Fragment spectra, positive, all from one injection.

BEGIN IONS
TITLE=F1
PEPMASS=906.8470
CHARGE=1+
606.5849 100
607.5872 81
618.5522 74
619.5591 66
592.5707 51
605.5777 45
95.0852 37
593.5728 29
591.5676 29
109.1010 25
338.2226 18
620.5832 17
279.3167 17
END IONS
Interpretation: The ion is C57H112NO6+. This scan alone may not settle the call. The spectrum may be mixed. tR 21.7 min. CE 30.

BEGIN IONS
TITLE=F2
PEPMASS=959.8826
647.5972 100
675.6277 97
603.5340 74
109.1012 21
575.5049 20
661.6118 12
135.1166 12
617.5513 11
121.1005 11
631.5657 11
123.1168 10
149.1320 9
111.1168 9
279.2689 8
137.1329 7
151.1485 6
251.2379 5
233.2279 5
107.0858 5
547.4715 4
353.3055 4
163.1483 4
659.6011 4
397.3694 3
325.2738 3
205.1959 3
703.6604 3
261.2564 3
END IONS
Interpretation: Ion formula probably C61H116NO6+. The spectrum may be mixed. tR 21.7 min. CE 30.

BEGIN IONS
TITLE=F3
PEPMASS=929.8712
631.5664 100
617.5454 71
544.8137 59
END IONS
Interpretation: Ion formula probably C60H114NO5+. The selected precursor is its M+1 isotope peak. The spectrum may be mixed. tR 21.7 min. CE 30.

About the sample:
Sample origin: Caenorhabditis elegans
Mass spectrometer: Thermo Orbitrap ID-X Tribrid
Material: whole worms (day 1 adults)
Genotype: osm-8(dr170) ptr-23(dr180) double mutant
Medium: NGM plates with OP50, 51 mM NaCl
Time: day 1 adult
Method: positive mode lipidomics, C18
This injection: sample source: C.Elegans tissue
Dataset: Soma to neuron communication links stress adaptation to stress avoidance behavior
